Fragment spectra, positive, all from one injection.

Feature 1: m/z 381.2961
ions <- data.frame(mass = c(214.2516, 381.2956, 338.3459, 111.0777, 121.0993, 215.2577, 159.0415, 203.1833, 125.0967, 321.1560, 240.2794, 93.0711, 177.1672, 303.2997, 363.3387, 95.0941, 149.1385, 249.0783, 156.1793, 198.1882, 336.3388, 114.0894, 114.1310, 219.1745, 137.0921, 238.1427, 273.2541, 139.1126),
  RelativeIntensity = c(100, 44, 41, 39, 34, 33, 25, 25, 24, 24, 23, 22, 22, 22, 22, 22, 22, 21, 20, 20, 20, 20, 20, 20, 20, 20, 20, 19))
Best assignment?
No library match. No confident formula. Neutral losses: C2H8NO4P to 240.2794. Small ions: 149.1385 C5H17N4O+, 93.0711 C7H9+. Retention time: 8.8 min.

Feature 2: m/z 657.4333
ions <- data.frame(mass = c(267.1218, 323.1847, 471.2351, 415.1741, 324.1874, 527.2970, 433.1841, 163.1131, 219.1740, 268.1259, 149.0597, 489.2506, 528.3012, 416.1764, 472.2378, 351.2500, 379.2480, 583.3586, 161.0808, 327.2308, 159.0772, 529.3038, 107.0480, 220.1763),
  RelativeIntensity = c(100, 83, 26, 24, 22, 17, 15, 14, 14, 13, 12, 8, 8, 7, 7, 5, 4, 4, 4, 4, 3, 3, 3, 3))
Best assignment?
[M+H]+ of C39H60O8; best candidate, uncertain: CC(C)(C)c1cc(CCC(=O)OCC(CO)(CO)COC(=O)CCc2cc(C(C)(C)C)c(O)c(C(C)(C)C)c2)cc(C(C)(C)C)c1O. Likely class: Benzene and substituted derivatives. (p = 0.64). Retention time: 8.2 min.
Candidates for C39H60O8 [M+H]+, with the chance of each: 0.64 CC(C)(C)c1cc(CCC(=O)OCC(CO)(CO)COC(=O)CCc2cc(C(C)(C)C)c(O)c(C(C)(C)C)c2)cc(C(C)(C)C)c1O; 0.07 CC(C)(C)c1cc(CCC(=O)OCC(C)(COC(=O)CCc2cc(C(C)(C)C)c(O)c(C(C)(C)C)c2)C(O)O)cc(C(C)(C)C)c1O; 0.29 something else

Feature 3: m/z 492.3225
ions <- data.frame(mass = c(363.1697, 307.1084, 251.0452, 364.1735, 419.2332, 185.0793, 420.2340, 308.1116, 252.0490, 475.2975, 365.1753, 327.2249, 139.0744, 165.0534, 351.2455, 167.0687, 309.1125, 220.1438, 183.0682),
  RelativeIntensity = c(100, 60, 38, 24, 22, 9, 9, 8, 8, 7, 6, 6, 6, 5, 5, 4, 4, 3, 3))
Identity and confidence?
[M+NH4]+ of C28H43O4P; best candidate, uncertain: bis(2,4-ditert-butylphenyl) hydrogen phosphate, CC(C)(C)c1ccc(OP(=O)(O)Oc2ccc(C(C)(C)C)cc2C(C)(C)C)c(C(C)(C)C)c1. Likely class: Organic phosphoric acids and derivatives. (p = 0.60). Retention time: 8.1 min.
Candidates for C28H43O4P [M+NH4]+, with the chance of each: 0.60 bis(2,4-ditert-butylphenyl) hydrogen phosphate, CC(C)(C)c1ccc(OP(=O)(O)Oc2ccc(C(C)(C)C)cc2C(C)(C)C)c(C(C)(C)C)c1; 0.04 bis(2,6-ditert-butylphenyl) hydrogen phosphate, CC(C)(C)c1cccc(C(C)(C)C)c1OP(=O)(O)Oc1c(C(C)(C)C)cccc1C(C)(C)C; 0.03 bis(3,5-ditert-butylphenyl) hydrogen phosphate, CC(C)(C)c1cc(OP(=O)(O)Oc2cc(C(C)(C)C)cc(C(C)(C)C)c2)cc(C(C)(C)C)c1; 0.33 something else

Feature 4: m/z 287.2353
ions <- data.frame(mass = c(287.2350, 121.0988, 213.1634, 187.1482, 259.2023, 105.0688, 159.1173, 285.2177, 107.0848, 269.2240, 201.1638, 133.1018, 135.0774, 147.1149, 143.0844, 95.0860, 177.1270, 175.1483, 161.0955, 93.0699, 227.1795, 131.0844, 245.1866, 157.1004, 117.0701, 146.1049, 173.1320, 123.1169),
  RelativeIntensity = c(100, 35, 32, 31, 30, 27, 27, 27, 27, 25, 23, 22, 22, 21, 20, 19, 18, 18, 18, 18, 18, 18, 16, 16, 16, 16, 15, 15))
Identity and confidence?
The ion is C20H31O+. (p = 0.96). Retention time: 8.6 min.
Candidates for C20H30O [M+H]+, with the chance of each: 0.04 olibanumol D, C=C1CCC2C(C3C1CCC3(C)O)C2(C)C=CC=C(C)C; 0.04 C=C(C)C=CC=C(C)C1CCC2(C)CC(=O)C(C)CCC12; 0.04 levopimaradienal, CC(C)C1=CCC2C(=C1)CCC1C(C)(C=O)CCCC21C; 0.04 C=CC1(C)CC=C2C(CCC3C(C)(C=O)CCCC23C)C1; 0.84 something else

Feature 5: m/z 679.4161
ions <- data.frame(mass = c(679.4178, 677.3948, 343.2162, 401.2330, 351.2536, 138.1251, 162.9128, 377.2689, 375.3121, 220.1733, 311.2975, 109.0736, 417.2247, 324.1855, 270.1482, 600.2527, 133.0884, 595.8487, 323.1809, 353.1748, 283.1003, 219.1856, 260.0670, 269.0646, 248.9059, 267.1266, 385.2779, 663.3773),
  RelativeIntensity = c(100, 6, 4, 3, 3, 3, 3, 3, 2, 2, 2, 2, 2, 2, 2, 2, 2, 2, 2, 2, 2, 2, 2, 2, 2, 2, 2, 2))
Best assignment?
The ion is C39H60NaO8+. This ion alone may not settle the call. Retention time: 8.3 min.

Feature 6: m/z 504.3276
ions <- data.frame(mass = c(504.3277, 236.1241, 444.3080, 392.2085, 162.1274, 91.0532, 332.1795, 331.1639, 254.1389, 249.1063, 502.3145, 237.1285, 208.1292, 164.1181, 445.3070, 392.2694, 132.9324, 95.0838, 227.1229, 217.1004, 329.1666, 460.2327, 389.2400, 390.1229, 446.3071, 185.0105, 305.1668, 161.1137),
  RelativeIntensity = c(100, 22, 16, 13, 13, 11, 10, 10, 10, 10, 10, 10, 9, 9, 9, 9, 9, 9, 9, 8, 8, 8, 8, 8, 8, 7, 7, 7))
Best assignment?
C27H47NNaO6+; most likely C27H47NO6 as [M+Na]+. No structure assigned. A better scan would help confirm this. (p = 0.85). Retention time: 8.5 min.

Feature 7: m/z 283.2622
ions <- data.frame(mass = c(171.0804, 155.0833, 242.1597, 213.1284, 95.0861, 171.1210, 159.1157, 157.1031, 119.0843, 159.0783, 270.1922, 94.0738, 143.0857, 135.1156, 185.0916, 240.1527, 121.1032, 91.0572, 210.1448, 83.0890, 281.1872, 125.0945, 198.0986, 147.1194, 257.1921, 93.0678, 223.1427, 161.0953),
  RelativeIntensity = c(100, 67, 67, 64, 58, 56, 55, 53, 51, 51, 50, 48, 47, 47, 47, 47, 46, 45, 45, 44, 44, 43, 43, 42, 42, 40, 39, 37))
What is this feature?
Best ion formula, uncertain: C18H35O2+. A better scan would help confirm this. Much of the strong signal is not assigned to this ion. Retention time: 8.0 min.

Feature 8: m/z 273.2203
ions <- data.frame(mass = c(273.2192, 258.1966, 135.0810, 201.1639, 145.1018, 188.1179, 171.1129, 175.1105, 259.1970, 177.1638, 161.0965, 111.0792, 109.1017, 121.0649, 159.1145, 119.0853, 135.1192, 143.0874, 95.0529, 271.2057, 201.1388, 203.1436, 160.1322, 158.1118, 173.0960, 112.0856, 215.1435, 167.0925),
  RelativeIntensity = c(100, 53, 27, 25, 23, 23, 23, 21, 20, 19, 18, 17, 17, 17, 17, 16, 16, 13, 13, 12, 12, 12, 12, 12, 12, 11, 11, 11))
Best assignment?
Best ion formula, uncertain: C19H29O+. (p = 0.87). Retention time: 8.1 min.

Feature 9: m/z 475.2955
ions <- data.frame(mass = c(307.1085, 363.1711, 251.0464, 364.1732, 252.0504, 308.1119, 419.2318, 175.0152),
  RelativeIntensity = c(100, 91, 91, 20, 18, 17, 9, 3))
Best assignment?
[M+H]+ of C28H43O4P; best candidate, uncertain: bis(2,4-ditert-butylphenyl) hydrogen phosphate, CC(C)(C)c1ccc(OP(=O)(O)Oc2ccc(C(C)(C)C)cc2C(C)(C)C)c(C(C)(C)C)c1. Likely class: Organic phosphoric acids and derivatives. (p = 0.57). Retention time: 8.1 min.
Candidates for C28H43O4P [M+H]+, with the chance of each: 0.57 bis(2,4-ditert-butylphenyl) hydrogen phosphate, CC(C)(C)c1ccc(OP(=O)(O)Oc2ccc(C(C)(C)C)cc2C(C)(C)C)c(C(C)(C)C)c1; 0.43 something else

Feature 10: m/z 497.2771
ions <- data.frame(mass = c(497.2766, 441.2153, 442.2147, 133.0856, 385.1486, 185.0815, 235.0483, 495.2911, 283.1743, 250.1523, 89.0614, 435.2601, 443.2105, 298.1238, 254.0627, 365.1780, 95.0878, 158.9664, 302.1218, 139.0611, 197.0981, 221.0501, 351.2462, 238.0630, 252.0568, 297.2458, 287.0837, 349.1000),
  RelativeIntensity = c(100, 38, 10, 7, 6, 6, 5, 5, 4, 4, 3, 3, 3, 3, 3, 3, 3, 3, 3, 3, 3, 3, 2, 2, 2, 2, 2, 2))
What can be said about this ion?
[M+Na]+ of C28H43O4P; best candidate, uncertain: bis(2,4-ditert-butylphenyl) hydrogen phosphate, CC(C)(C)c1ccc(OP(=O)(O)Oc2ccc(C(C)(C)C)cc2C(C)(C)C)c(C(C)(C)C)c1. Likely class: Organic phosphoric acids and derivatives. This ion alone may not settle the call. (p = 0.54). Retention time: 8.1 min.

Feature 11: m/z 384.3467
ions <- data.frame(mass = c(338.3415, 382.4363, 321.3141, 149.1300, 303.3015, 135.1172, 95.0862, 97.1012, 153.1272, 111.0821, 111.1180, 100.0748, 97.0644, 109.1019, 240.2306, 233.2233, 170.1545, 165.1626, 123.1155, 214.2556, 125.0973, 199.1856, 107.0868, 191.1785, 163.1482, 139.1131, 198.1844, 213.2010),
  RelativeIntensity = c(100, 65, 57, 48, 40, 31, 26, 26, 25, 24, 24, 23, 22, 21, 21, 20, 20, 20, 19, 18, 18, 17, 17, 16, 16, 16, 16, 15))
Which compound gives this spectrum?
Best ion formula, uncertain: C23H46NO3+. (p = 0.60). Retention time: 8.8 min.

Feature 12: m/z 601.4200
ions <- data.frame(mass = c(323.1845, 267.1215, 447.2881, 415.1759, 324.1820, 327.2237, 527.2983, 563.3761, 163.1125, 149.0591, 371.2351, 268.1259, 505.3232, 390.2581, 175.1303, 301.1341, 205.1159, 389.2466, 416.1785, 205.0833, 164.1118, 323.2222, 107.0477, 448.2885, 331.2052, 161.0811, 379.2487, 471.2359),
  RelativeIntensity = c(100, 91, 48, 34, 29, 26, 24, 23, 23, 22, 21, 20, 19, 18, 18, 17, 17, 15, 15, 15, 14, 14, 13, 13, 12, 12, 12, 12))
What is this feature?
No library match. No confident formula. Retention time: 8.3 min.

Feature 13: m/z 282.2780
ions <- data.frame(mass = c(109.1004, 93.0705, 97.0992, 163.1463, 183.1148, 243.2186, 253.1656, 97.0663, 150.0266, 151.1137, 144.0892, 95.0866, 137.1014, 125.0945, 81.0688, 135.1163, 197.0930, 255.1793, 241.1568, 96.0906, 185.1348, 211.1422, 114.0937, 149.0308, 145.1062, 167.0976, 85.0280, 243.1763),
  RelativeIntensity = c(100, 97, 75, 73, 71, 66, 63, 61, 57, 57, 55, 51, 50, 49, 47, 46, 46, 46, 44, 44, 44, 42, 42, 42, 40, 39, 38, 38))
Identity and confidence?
Best ion formula, uncertain: C18H36NO+. Much of the strong signal is not assigned to this ion. Retention time: 8.1 min.

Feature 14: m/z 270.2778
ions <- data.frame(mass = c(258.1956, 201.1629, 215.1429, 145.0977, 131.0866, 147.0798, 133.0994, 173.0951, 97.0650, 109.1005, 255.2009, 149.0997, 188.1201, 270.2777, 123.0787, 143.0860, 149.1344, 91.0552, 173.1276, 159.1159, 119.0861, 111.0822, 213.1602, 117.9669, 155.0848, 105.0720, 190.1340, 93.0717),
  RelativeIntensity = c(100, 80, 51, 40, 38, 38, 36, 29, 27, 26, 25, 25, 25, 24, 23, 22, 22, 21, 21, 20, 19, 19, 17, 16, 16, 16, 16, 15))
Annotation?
Best ion formula, uncertain: C17H36NO+. A better scan would help confirm this. Much of the strong signal is not assigned to this ion. Retention time: 8.2 min.

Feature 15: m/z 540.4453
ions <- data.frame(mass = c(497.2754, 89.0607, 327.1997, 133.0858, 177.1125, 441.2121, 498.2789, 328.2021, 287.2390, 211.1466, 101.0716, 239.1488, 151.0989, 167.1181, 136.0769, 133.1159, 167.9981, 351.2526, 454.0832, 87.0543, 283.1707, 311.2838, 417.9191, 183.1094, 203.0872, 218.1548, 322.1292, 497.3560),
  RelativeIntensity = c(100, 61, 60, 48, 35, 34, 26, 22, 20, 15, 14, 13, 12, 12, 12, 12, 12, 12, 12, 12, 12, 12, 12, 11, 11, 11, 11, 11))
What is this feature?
Best ion formula, uncertain: C28H62NO8+. Much of the strong signal is not assigned to this ion. Retention time: 8.1 min.

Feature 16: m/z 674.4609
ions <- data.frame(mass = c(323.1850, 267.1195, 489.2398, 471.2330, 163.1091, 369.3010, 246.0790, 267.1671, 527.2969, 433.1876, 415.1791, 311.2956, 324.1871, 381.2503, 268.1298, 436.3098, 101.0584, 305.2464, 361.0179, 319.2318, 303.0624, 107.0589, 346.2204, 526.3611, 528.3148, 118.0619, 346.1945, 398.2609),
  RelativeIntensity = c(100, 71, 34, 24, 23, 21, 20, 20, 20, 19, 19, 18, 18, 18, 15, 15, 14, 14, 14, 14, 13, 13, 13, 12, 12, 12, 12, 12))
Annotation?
[M+NH4]+ of C39H60O8, probably CC(C)(C)c1cc(CCC(=O)OCC(CO)(CO)COC(=O)CCc2cc(C(C)(C)C)c(O)c(C(C)(C)C)c2)cc(C(C)(C)C)c1O. A better scan would help confirm this. (p = 0.72). Retention time: 8.3 min.
Candidates for C39H60O8 [M+NH4]+, with the chance of each: 0.72 CC(C)(C)c1cc(CCC(=O)OCC(CO)(CO)COC(=O)CCc2cc(C(C)(C)C)c(O)c(C(C)(C)C)c2)cc(C(C)(C)C)c1O; 0.28 something else

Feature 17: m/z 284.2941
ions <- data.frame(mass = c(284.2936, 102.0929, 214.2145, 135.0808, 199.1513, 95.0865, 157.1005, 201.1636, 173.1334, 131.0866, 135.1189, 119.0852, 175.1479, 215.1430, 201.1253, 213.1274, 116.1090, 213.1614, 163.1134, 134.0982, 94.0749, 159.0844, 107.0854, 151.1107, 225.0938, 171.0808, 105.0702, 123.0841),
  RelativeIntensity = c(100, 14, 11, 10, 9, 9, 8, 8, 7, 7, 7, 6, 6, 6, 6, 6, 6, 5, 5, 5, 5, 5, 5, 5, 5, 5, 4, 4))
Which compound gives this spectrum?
Best ion formula, uncertain: C18H38NO+. Retention time: 8.8 min.

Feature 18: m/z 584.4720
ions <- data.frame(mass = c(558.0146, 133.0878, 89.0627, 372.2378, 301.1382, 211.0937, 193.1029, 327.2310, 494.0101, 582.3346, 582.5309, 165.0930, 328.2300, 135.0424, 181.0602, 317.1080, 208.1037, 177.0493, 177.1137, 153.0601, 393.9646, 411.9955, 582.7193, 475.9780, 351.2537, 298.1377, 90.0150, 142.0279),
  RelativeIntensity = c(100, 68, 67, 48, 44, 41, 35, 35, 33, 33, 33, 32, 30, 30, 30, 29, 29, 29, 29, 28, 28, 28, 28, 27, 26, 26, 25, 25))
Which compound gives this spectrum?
Best ion formula, uncertain: C30H66NO9+. A better scan would help confirm this. Retention time: 8.0 min.

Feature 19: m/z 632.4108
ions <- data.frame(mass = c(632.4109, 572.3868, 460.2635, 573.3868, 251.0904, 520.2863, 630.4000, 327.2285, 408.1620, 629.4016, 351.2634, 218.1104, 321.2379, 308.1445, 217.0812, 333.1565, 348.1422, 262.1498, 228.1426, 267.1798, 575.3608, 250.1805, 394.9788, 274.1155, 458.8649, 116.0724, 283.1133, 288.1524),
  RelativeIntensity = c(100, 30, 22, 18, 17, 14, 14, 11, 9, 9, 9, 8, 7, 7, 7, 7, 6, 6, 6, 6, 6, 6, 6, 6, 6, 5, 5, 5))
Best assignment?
Best ion formula, uncertain: C34H59NNaO8+. A better scan would help confirm this. (p = 0.73). Retention time: 8.6 min.

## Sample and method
Source given for the study: environmental samples
Acquired on: maXis
Preparation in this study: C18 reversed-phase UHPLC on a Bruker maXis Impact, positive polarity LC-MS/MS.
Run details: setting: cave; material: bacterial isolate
Dataset: Cave Bacteria Metabolic Profiling
Tags: Cave Bacteria
